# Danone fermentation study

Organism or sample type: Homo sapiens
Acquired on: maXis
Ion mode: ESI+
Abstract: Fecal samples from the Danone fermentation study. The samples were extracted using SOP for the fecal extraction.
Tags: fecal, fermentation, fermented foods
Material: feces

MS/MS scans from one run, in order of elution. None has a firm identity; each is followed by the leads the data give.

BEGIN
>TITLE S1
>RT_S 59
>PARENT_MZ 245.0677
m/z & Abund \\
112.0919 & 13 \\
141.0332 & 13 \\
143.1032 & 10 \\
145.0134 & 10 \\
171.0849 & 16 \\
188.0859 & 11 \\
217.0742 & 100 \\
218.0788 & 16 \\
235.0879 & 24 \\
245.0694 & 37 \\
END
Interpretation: By mass alone: 145.0134 C5H5O5+.

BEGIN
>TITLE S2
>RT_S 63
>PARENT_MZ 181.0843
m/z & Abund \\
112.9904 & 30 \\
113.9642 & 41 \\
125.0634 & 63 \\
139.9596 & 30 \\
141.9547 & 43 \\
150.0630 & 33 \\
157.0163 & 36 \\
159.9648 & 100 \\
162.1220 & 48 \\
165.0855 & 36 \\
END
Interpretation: Reads as inorganic or metal-containing ion. A better scan would help confirm this. Estimated probability 0.74.

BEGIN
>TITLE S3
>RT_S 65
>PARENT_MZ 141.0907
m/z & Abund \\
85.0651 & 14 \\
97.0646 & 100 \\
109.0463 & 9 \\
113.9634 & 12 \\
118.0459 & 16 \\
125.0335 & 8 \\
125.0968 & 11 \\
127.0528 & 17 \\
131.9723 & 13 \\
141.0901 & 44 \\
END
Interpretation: The ion is C8H13O2+. A better scan would help confirm this. Estimated probability 0.97.

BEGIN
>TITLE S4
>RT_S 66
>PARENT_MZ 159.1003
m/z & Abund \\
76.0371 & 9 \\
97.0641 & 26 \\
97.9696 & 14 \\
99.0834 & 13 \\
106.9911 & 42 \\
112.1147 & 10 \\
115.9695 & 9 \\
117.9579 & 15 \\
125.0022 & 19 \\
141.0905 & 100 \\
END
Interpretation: Precursor loses H2O to 141.0905.

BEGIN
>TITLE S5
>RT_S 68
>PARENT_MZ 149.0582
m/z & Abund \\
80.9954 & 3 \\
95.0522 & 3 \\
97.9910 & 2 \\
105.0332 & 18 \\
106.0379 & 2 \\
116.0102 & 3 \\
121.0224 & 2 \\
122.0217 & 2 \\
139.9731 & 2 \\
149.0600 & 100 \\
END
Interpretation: Precursor loses C5H8 to 80.9954.

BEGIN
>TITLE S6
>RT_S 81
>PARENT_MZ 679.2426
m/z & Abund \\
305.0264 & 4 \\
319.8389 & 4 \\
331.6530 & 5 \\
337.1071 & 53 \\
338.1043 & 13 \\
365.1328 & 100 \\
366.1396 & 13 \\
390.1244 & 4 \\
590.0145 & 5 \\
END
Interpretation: Ion C35H35N8O5S+, likely [M+H]+ of C35H34N8O5S; structure open. A better scan would help confirm this. Estimated probability 0.74.
Ranked candidates for C35H34N8O5S [M+H]+: 0.22 [C-]#[N+]C(=Cc1cc2c(s1)-c1ccc(N(C)CCOC(=O)NCc3ccc(COc4nc(N)nc5nc[nH]c45)cc3)cc1C2(C)C)C(=O)OC; 0.08 COC(=O)C(C#N)=Cc1cc2c(s1)-c1ccc(N(C)CCOC(=O)NCc3ccc(COc4nc(N)nc5nc[nH]c45)cc3)cc1C2(C)C; 0.70 something else

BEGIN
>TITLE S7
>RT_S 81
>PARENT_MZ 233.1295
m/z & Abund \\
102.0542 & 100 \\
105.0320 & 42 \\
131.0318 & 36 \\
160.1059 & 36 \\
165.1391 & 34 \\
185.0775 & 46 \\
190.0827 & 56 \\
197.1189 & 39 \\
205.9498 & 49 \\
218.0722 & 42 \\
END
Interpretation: Ion formula probably C13H17N2O2+. A better scan would help confirm this.

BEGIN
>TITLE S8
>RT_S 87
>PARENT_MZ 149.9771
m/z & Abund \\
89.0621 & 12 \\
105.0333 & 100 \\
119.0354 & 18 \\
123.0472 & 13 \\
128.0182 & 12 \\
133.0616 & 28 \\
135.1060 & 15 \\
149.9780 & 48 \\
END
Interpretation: Ion formula probably C4H5ClNOS+.

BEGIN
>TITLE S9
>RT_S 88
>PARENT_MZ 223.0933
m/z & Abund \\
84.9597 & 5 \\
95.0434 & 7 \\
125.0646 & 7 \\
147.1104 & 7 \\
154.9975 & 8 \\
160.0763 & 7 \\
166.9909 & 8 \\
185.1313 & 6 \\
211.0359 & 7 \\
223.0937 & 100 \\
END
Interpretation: Ion formula probably C10H16NaO4+. A better scan would help confirm this.

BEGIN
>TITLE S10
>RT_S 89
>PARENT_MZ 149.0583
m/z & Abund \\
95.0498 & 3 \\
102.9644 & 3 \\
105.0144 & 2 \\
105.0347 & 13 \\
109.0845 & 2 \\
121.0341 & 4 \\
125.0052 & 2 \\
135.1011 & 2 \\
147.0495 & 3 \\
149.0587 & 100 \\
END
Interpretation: By mass alone: 95.0498 C6H7O+.

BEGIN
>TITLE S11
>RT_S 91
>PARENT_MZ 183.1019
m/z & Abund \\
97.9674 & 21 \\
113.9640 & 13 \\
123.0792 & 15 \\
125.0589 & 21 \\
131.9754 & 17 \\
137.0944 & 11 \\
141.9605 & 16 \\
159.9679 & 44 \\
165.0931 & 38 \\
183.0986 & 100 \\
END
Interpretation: Not annotated.

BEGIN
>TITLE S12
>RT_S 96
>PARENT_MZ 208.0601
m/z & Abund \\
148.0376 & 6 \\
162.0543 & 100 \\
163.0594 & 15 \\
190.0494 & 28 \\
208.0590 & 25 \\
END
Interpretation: Ion C10H10NO4+, likely [M+H]+ of C10H9NO4; structure open. A better scan would help confirm this. Estimated probability 0.92.

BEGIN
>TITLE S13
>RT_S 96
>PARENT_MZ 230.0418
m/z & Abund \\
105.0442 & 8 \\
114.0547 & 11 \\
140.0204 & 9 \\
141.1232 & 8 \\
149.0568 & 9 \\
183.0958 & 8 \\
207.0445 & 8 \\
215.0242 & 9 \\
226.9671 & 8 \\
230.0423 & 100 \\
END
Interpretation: The ion is C10H9NNaO4+. This ion alone may not settle the call.

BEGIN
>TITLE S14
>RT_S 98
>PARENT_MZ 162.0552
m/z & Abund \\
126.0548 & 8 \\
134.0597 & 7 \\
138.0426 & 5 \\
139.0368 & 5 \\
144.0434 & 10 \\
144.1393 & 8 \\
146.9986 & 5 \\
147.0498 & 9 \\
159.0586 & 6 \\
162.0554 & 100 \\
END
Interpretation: Ion formula probably C9H8NO2+. May be an in-source fragment.

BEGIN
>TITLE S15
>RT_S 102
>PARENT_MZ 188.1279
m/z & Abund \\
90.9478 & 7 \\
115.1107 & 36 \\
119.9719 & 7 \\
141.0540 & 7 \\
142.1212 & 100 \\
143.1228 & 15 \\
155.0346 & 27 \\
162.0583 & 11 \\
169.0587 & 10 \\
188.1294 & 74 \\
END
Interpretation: Precursor loses CH2O2 to 142.1212.

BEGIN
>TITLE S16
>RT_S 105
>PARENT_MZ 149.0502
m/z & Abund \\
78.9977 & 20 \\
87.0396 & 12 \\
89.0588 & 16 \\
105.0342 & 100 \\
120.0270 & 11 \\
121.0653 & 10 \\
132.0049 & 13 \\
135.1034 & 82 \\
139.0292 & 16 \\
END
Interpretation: By mass alone: 89.0588 C4H9O2+.

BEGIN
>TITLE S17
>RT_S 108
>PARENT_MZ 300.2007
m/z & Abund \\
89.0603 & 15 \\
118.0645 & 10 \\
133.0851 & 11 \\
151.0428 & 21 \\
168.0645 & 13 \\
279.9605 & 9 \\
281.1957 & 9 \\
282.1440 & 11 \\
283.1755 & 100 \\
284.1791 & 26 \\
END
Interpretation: [M+NH4]+ of C12H26O7; best candidate, uncertain: Hexaethylene glycol, OCCOCCOCCOCCOCCOCCO. A better scan would help confirm this. Estimated probability 0.54.
Ranked candidates for C12H26O7 [M+NH4]+: 0.54 Hexaethylene glycol, OCCOCCOCCOCCOCCOCCO; 0.46 something else

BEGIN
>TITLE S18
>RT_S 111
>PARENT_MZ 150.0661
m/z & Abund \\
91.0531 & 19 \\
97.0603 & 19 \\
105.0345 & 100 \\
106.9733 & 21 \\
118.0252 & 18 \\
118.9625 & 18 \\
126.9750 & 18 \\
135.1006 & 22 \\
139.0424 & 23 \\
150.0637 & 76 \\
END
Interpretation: The ion is C7H8N3O+. A better scan would help confirm this.

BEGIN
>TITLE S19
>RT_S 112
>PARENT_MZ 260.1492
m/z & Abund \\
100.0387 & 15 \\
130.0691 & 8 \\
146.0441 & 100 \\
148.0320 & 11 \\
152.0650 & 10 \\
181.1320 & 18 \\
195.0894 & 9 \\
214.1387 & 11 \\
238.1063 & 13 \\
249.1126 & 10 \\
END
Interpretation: Ion formula probably C12H22NO5+. Estimated probability 0.60.

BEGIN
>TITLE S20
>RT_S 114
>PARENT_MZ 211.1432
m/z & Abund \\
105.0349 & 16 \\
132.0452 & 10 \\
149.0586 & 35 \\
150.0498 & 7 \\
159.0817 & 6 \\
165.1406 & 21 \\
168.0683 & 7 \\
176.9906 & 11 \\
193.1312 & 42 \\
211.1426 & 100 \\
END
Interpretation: The ion is C11H19N2O2+. A better scan would help confirm this.

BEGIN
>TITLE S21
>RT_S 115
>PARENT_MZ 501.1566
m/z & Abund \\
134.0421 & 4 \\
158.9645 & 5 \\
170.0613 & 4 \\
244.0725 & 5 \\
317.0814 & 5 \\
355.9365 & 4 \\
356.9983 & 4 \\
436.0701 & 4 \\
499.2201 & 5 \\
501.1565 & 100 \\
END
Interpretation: Ion formula probably C20H30NaO13+. A better scan would help confirm this.

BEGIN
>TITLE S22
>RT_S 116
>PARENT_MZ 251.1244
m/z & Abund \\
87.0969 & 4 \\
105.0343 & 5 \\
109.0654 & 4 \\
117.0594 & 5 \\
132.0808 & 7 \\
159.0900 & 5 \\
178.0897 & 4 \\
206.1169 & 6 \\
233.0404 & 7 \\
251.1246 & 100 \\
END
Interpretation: Ion formula probably C12H20NaO4+. A better scan would help confirm this.

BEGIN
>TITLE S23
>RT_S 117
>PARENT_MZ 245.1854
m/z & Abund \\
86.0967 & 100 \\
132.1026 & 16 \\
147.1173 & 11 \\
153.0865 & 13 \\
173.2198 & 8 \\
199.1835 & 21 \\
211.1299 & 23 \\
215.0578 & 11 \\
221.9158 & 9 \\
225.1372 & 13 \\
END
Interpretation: Tentatively H-Leu-Ile-OH, CCC(C)C(NC(=O)C(N)CC(C)C)C(=O)O or a related isomer (C12H24N2O3, [M+H]+). Class: Carboxylic acids and derivatives. Estimated probability 0.60.
Ranked candidates for C12H24N2O3 [M+H]+: 0.29 Leucylleucine, CC(C)CC(N)C(=O)NC(CC(C)C)C(=O)O; 0.11 H-Leu-Ile-OH, CCC(C)C(NC(=O)C(N)CC(C)C)C(=O)O; 0.03 H-Ile-Leu-OH, CCC(C)C(N)C(=O)NC(CC(C)C)C(=O)O; 0.57 something else

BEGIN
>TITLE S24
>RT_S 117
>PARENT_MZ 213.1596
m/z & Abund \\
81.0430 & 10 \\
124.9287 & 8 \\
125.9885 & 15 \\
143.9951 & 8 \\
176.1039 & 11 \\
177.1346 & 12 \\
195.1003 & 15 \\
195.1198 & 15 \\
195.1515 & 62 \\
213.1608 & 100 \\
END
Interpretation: Ion formula probably C11H21N2O2+.

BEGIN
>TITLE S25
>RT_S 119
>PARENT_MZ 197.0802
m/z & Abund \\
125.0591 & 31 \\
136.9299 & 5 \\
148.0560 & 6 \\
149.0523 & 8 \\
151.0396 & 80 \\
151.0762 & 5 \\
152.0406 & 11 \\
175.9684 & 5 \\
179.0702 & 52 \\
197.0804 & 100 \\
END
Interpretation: Ion C10H13O4+, likely [M+H]+ of C10H12O4; structure open. A better scan would help confirm this. Estimated probability 0.89.
Ranked candidates for C10H12O4 [M+H]+: 0.28 beta-Hydroxypropiovanillone, COc1cc(C(=O)CCO)ccc1O; 0.04 Ethyl vanillate, CCOC(=O)c1ccc(O)c(OC)c1; 0.03 2,4'-dihydroxy-3'-methoxypropiophenone, COc1cc(C(=O)C(C)O)ccc1O; 0.65 something else

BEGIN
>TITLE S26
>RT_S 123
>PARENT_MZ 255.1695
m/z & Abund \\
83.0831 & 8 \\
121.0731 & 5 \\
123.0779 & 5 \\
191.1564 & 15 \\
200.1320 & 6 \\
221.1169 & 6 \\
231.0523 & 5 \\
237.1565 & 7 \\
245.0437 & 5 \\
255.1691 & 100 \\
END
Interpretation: Ion formula probably C13H23N2O3+. A better scan would help confirm this.

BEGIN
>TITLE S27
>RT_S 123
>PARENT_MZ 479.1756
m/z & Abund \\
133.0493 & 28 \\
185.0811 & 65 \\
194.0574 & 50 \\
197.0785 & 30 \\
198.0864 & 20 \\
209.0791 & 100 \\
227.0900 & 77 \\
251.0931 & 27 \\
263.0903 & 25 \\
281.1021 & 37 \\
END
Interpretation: The ion is C20H31O13+. Class: Organooxygen compounds. Estimated probability 1.00.

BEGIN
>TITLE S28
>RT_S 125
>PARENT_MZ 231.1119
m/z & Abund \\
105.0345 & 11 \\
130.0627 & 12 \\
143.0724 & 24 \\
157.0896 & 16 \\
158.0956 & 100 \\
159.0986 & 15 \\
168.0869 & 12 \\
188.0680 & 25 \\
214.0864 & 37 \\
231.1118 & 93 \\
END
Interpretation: Ion C13H15N2O2+, likely [M+H]+ of C13H14N2O2; structure open. Estimated probability 0.81.
Ranked candidates for C13H14N2O2 [M+H]+: 0.19 Tetrahydroharman-3-carboxylic acid, CC1NC(C(=O)O)Cc2c1[nH]c1ccccc21; 0.14 N-[2-(2-methyl-1H-indol-3-yl)ethyl]-2-oxoacetamide, Cc1[nH]c2ccccc2c1CCNC(=O)C=O; 0.67 something else

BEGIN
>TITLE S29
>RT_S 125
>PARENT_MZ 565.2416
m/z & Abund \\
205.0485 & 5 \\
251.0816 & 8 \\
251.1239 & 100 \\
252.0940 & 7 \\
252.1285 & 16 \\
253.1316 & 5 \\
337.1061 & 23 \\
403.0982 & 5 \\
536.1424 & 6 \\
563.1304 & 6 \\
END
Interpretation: Ion formula probably C31H32F3N4O3+. Estimated probability 0.57.
Ranked candidates for C31H31F3N4O3 [M+H]+: 0.10 Cc1nc2ccc(-c3cc(C)c4c(c3)CN(C(=O)N3CCC(O)(c5ccc(C(F)(F)F)cc5)CC3)CCO4)cc2[nH]1; 0.90 something else

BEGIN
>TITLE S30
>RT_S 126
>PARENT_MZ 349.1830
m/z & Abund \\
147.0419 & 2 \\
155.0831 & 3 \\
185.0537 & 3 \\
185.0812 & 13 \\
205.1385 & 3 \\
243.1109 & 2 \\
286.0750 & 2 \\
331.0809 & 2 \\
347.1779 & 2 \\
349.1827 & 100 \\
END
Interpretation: The ion is C14H30NaO8+. This ion alone may not settle the call.
